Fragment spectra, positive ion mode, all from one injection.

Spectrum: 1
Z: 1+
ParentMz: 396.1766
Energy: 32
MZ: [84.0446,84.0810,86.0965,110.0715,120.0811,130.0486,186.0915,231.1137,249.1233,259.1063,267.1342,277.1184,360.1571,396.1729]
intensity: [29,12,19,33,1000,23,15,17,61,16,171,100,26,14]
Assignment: Tentatively Phe-Glu-Thr, CC(O)C(NC(=O)C(CCC(=O)O)NC(=O)C(N)Cc1ccccc1)C(=O)O or a related isomer (C18H25N3O7, [M+H]+). RT = 5.5 min.
Fragment ions: 120.0811 C8H10N+; 249.1233 C13H17N2O3+; 267.1342 C13H19N2O4+; 277.1184 C14H17N2O4+; 396.1729 C18H26N3O7+ (precursor)

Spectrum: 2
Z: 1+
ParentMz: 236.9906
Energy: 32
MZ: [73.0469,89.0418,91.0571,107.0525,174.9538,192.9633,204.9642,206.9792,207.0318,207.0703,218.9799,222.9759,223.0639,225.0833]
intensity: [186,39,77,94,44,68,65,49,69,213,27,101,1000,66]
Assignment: Reads as siloxane background ion. The spectrum may be mixed. RT = 5.4 min

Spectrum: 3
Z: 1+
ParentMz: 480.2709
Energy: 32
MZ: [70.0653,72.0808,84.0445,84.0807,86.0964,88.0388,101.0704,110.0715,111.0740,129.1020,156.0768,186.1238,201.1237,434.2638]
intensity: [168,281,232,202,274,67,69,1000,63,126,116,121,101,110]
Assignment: Formula candidates: C24H38N3O7+ 0.75. If right, neutral C24H37N3O7, [M+H]+. If C24H38N3O7+: assigned ions: 434.2638 C23H36N3O5+, 201.1237 C9H17N2O3+, 186.1238 C8H16N3O2+, 156.0768 C6H10N3O2+, 129.1020 C6H13N2O+, 110.0715 C5H8N3+, 101.0704 C4H9N2O+, 88.0388 C3H6NO2+, 86.0964 C5H12N+, 84.0807 C5H10N+, 84.0445 C4H6NO+, 72.0808 C4H10N+, 70.0653 C4H8N+. The spectrum may be mixed. RT = 5.5 min

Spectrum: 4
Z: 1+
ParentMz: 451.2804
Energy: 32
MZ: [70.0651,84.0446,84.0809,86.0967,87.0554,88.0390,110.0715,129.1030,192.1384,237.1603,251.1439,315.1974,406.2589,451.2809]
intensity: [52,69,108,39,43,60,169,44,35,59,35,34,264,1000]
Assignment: Neutral losses: CH3NO to 406.2589. Small ions: 129.1030 C6H13N2O+, 110.0715 C5H8N3+, 88.0390 C3H6NO2+, 87.0554 C3H7N2O+, 86.0967 C5H12N+, 84.0809 C5H10N+, 84.0446 C4H6NO+, 70.0651 C4H8N+. The spectrum may be mixed. RT = 5.6 min

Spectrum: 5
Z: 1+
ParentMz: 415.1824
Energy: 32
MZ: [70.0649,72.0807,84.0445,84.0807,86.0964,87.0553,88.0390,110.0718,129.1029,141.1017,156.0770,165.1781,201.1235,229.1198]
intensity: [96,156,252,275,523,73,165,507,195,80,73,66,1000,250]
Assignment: Tentative composition C17H27N4O8+. This ion alone may not settle the call. RT = 5.5 min.
Fragment ions: 70.0649 C4H8N+; 72.0807 C4H10N+; 84.0445 C4H6NO+; 84.0807 C5H10N+; 86.0964 C5H12N+; 87.0553 C3H7N2O+; 88.0390 C3H6NO2+; 110.0718 C5H8N3+; 129.1029 C6H13N2O+; 141.1017 C7H13N2O+; 156.0770 C6H10N3O2+; 201.1235 C9H17N2O3+

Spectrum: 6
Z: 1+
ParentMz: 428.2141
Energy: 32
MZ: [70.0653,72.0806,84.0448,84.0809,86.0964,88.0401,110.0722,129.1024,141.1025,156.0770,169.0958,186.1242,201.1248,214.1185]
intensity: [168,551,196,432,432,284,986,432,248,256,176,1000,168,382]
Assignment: Small ions: 156.0770 C6H10N3O2+, 141.1025 C7H13N2O+, 129.1024 C6H13N2O+, 86.0964 C5H12N+, 84.0809 C5H10N+, 84.0448 C4H6NO+, 72.0806 C4H10N+, 70.0653 C4H8N+. Formula candidates: C18H30N5O7+ 0.18. RT = 5.4 min

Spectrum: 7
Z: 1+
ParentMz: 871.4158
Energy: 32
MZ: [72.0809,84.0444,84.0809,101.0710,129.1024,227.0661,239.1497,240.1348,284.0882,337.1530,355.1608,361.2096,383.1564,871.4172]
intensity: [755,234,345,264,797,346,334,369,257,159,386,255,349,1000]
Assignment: Small ions: 129.1024 C6H13N2O+, 101.0710 C4H9N2O+, 84.0809 C5H10N+, 84.0444 C4H6NO+, 72.0809 C4H10N+. RT = 5.5 min

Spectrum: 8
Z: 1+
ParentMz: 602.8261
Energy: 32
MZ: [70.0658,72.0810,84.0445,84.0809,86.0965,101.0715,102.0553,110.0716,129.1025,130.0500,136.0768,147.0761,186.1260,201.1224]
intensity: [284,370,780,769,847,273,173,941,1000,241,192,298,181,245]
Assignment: Small ions: 147.0761 C5H11N2O3+, 130.0500 C5H8NO3+, 129.1025 C6H13N2O+, 110.0716 C5H8N3+, 102.0553 C4H8NO2+, 101.0715 C4H9N2O+, 86.0965 C5H12N+, 84.0809 C5H10N+, 84.0445 C4H6NO+, 72.0810 C4H10N+, 70.0658 C4H8N+. RT = 5.6 min

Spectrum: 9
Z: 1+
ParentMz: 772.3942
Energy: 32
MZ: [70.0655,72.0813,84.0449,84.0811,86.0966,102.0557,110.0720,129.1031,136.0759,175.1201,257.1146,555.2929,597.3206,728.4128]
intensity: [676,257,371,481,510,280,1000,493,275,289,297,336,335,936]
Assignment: Small ions: 136.0759 C8H10NO+, 86.0966 C5H12N+, 84.0811 C5H10N+, 84.0449 C4H6NO+, 72.0813 C4H10N+, 70.0655 C4H8N+. RT = 5.3 min

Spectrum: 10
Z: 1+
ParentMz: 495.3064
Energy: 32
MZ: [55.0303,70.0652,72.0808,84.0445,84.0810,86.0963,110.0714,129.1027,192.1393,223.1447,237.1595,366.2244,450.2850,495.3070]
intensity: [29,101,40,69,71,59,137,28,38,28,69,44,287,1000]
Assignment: Neutral losses: CH3NO to 450.2850. Small ions: 129.1027 C6H13N2O+, 110.0714 C5H8N3+, 86.0963 C5H12N+, 84.0810 C5H10N+, 84.0445 C4H6NO+, 72.0808 C4H10N+, 70.0652 C4H8N+. The spectrum may be mixed. RT = 5.3 min

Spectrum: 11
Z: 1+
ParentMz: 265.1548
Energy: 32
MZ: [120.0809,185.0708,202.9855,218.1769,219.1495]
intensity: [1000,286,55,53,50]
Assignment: Tentative composition C14H21N2O3+. RT = 5.4 min.
Fragment ions: 120.0809 C8H10N+; 185.0708 C11H9N2O+ loss of C3H12O2; 219.1495 C13H19N2O+ loss of CH2O2

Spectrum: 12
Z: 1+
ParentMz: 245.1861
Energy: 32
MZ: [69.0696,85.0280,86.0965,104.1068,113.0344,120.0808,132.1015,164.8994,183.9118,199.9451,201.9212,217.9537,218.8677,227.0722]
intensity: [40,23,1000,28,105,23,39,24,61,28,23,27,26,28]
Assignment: Tentatively H-Leu-Ile-OH, CCC(C)C(NC(=O)C(N)CC(C)C)C(=O)O or a related isomer (C12H24N2O3, [M+H]+). Class: Carboxylic acids and derivatives. RT = 5.6 min.
Fragment ions: 86.0965 C5H12N+; 113.0344 C4H5N2O2+
Candidates for C12H24N2O3 [M+H]+, with the chance of each: 0.06 Isoleucylisoleucine, CCC(C)C(N)C(=O)NC(C(=O)O)C(C)CC; 0.05 Leucylleucine, CC(C)CC(N)C(=O)NC(CC(C)C)C(=O)O; 0.05 H-Leu-Ile-OH, CCC(C)C(NC(=O)C(N)CC(C)C)C(=O)O; 0.04 H-Ile-Leu-OH, CCC(C)C(N)C(=O)NC(CC(C)C)C(=O)O; 0.80 other

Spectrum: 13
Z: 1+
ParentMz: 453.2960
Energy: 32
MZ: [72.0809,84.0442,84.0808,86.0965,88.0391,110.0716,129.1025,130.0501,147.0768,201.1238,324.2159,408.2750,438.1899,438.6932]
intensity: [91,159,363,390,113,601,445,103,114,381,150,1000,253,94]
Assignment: Neutral losses: CH3NO to 408.2750. Small ions: 147.0768 C5H11N2O3+, 130.0501 C5H8NO3+, 129.1025 C6H13N2O+, 110.0716 C5H8N3+, 88.0391 C3H6NO2+, 86.0965 C5H12N+, 84.0808 C5H10N+, 84.0442 C4H6NO+, 72.0809 C4H10N+. RT = 5.5 min

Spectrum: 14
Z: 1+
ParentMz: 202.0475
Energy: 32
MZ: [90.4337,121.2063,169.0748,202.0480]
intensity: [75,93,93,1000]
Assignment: Tentative composition C9H9NNaO3+. This scan alone may not settle the call. RT = 5.5 min

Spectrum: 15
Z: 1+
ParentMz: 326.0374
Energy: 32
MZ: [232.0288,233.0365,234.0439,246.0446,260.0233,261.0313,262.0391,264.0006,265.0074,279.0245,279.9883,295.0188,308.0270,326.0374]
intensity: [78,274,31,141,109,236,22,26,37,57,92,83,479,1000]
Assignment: [M+H]+ of C11H11N5O3S2, probably Urothion, CSc1c(C(O)CO)sc2nc3nc(N)[nH]c(=O)c3nc12. Class: Pteridines and derivatives. RT = 5.4 min.
Fragment ions: 232.0288 C9H6N5OS+ loss of C2H6O2S; 233.0365 C9H7N5OS+•; 234.0439 C9H8N5OS+ loss of C2H4O2S; 246.0446 C10H8N5OS+ loss of CH4O2S; 260.0233 C10H6N5O2S+ loss of CH6OS; 261.0313 C10H7N5O2S+•; 262.0391 C10H8N5O2S+ loss of CH4OS; 264.0006 C9H6N5OS2+ (*c1sc2nc3nc(N)[nH]c(=O)c3nc2c1SC); 279.0245 C10H9N5OS2+•; 295.0188 C10H9N5O2S2+•; 308.0270 C11H10N5O2S2+ loss of H2O; 326.0374 C11H12N5O3S2+ (precursor)
Candidates for C11H11N5O3S2 [M+H]+, with the chance of each: 0.76 Urothion, CSc1c(C(O)CO)sc2nc3nc(N)[nH]c(=O)c3nc12; 0.24 other

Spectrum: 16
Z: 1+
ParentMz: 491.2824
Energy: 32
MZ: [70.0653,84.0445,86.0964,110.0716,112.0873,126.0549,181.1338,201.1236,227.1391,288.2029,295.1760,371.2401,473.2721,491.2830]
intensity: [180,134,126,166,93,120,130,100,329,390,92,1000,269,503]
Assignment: Ion C20H39N6O8+, likely [M+H]+ of C20H38N6O8; structure open. RT = 5.5 min.
Fragment ions: 70.0653 C4H8N+; 84.0445 C4H6NO+; 86.0964 C5H12N+; 110.0716 C5H8N3+; 112.0873 C5H10N3+; 126.0549 C6H8NO2+; 181.1338 C10H17N2O+; 201.1236 C9H17N2O3+; 227.1391 C11H19N2O3+; 288.2029 C12H26N5O3+; 473.2721 C20H37N6O7+ loss of H2O; 491.2830 C20H39N6O8+ (precursor)

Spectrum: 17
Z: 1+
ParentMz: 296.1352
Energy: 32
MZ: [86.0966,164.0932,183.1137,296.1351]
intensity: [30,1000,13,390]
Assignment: Tentatively N6,N6-Dimethyladenosine, CN(C)c1ncnc2c1ncn2C1OC(CO)C(O)C1O or a related isomer (C12H17N5O4, [M+H]+). Class: Purine nucleosides. RT = 5.3 min.
Fragment ions: 164.0932 C7H10N5+; 296.1351 C12H18N5O4+ (precursor)
Candidates for C12H17N5O4 [M+H]+, with the chance of each: 0.48 N6,N6-Dimethyladenosine, CN(C)c1ncnc2c1ncn2C1OC(CO)C(O)C1O; 0.04 n6-ethyladenosine, CCNc1ncnc2c1ncn2C1OC(CO)C(O)C1O; 0.48 other

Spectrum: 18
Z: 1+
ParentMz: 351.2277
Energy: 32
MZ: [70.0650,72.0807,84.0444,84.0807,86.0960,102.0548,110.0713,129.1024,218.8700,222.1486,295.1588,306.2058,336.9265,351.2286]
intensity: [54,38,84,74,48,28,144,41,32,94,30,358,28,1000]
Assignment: Neutral losses: CH3NO to 306.2058. Small ions: 129.1024 C6H13N2O+, 110.0713 C5H8N3+, 102.0548 C4H8NO2+, 86.0960 C5H12N+, 84.0807 C5H10N+, 84.0444 C4H6NO+, 72.0807 C4H10N+, 70.0650 C4H8N+. RT = 5.4 min

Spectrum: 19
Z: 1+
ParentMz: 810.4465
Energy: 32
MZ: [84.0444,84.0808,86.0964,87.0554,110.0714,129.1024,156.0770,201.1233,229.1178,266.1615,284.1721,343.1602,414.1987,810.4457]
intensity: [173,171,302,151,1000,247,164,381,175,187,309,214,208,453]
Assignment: Ion C35H60N11O11+, likely [M+H]+ of C35H59N11O11; structure open. The spectrum may be mixed. RT = 5.3 min.
Fragment ions: 84.0444 C4H6NO+; 84.0808 C5H10N+; 86.0964 C5H12N+; 87.0554 C3H7N2O+; 110.0714 C5H8N3+; 129.1024 C6H13N2O+; 156.0770 C6H10N3O2+; 201.1233 C9H17N2O3+; 229.1178 C10H17N2O4+; 266.1615 C12H20N5O2+; 284.1721 C12H22N5O3+; 343.1602 C13H27O10+; 810.4457 C35H60N11O11+ (precursor)

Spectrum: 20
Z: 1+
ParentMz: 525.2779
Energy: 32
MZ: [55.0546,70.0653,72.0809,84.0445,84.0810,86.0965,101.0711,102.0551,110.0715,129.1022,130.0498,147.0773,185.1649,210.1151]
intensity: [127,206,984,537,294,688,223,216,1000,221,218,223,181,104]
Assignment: Small ions: 130.0498 C5H8NO3+, 129.1022 C6H13N2O+, 110.0715 C5H8N3+, 102.0551 C4H8NO2+, 101.0711 C4H9N2O+, 86.0965 C5H12N+, 84.0810 C5H10N+, 84.0445 C4H6NO+, 72.0809 C4H10N+, 70.0653 C4H8N+, 55.0546 C4H7+. The spectrum may be mixed. RT = 5.4 min

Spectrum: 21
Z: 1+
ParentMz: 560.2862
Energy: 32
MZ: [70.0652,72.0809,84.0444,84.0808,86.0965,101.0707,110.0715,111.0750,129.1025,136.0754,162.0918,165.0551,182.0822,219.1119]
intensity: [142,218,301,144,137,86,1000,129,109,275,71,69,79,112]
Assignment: Small ions: 136.0754 C8H10NO+, 129.1025 C6H13N2O+, 110.0715 C5H8N3+, 101.0707 C4H9N2O+, 86.0965 C5H12N+, 84.0808 C5H10N+, 84.0444 C4H6NO+, 72.0809 C4H10N+, 70.0652 C4H8N+. The spectrum may be mixed. RT = 5.3 min

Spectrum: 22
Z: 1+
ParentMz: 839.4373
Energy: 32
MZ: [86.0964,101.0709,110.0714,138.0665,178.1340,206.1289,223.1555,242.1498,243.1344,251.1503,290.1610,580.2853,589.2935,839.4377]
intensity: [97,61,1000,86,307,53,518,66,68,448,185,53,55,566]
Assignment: Ion C35H59N12O12+, likely [M+H]+ of C35H58N12O12; structure open. Class: Polypeptides. RT = 5.5 min.
Fragment ions: 86.0964 C5H12N+; 101.0709 C4H9N2O+; 110.0714 C5H8N3+; 138.0665 C6H8N3O+; 178.1340 C10H16N3+; 206.1289 C11H16N3O+; 223.1555 C11H19N4O+; 242.1498 C11H20N3O3+; 243.1344 C11H19N2O4+; 251.1503 C12H19N4O2+; 839.4377 C35H59N12O12+ (precursor)

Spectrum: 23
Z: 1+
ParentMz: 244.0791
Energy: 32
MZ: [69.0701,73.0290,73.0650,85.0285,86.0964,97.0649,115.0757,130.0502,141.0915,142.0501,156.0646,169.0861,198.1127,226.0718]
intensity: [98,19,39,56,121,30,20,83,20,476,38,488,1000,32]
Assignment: Ion formula C8H15NNaO6+; adduct and structure open. This scan alone may not settle the call. The spectrum may be mixed. RT = 5.3 min

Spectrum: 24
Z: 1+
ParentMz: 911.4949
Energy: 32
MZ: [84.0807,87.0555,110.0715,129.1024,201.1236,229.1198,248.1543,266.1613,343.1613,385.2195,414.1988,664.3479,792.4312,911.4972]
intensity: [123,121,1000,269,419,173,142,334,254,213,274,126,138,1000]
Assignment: Small ions: 129.1024 C6H13N2O+, 110.0715 C5H8N3+, 87.0555 C3H7N2O+, 84.0807 C5H10N+. RT = 5.4 min

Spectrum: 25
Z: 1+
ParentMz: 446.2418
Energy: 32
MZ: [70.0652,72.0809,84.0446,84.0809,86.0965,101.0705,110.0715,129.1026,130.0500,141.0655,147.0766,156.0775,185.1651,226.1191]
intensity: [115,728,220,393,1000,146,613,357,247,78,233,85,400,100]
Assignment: Small ions: 147.0766 C5H11N2O3+, 141.0655 C6H9N2O2+, 130.0500 C5H8NO3+, 129.1026 C6H13N2O+, 110.0715 C5H8N3+, 101.0705 C4H9N2O+, 86.0965 C5H12N+, 84.0809 C5H10N+, 84.0446 C4H6NO+, 72.0809 C4H10N+, 70.0652 C4H8N+. Formula candidates: C25H33N3NaO3+ 0.12. The spectrum may be mixed. RT = 5.4 min

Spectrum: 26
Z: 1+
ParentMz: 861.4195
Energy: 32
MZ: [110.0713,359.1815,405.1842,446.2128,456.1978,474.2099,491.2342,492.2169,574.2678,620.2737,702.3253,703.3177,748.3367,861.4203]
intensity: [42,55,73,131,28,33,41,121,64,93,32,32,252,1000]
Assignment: Ion C35H58N12NaO12+, likely [M+Na]+ of C35H58N12O12; structure open. This ion alone may not settle the call. RT = 5.5 min.
Fragment ions: 110.0713 C5H8N3+; 861.4203 C35H58N12NaO12+ (precursor)

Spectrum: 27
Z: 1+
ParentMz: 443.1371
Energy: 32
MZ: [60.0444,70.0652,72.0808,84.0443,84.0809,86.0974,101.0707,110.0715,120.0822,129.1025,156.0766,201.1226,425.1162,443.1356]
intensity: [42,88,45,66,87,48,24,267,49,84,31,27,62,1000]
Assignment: Small ions: 156.0766 C6H10N3O2+, 129.1025 C6H13N2O+, 110.0715 C5H8N3+, 101.0707 C4H9N2O+, 84.0809 C5H10N+, 84.0443 C4H6NO+, 72.0808 C4H10N+, 70.0652 C4H8N+, 60.0444 C2H6NO+. RT = 5.3 min

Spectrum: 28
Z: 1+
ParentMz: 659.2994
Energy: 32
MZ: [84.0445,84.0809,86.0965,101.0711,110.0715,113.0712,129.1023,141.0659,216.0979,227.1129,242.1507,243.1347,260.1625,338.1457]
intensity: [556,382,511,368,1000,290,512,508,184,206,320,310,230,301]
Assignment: Small ions: 141.0659 C6H9N2O2+, 129.1023 C6H13N2O+, 113.0712 C5H9N2O+, 110.0715 C5H8N3+, 101.0711 C4H9N2O+, 86.0965 C5H12N+, 84.0809 C5H10N+, 84.0445 C4H6NO+. RT = 5.5 min

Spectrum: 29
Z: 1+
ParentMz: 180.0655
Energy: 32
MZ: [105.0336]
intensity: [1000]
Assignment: Ion formula C9H10NO3+; adduct and structure open. This scan alone may not settle the call. RT = 5.4 min.
Fragment ions: 105.0336 C7H5O+ loss of C2H5NO2

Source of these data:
Source: Homo sapiens
Instrument: Thermo Q Exactive HF-X Orbitrap
Sample metadata: birth outcome: Not-live birth; material: seminal plasma; clinical group: low semen quality; chromatography: Reversed phase; Acquity UPLC HSS T3 C18 (100 x 2.1mm, 1.8um); seminal quality: LSQ
Study: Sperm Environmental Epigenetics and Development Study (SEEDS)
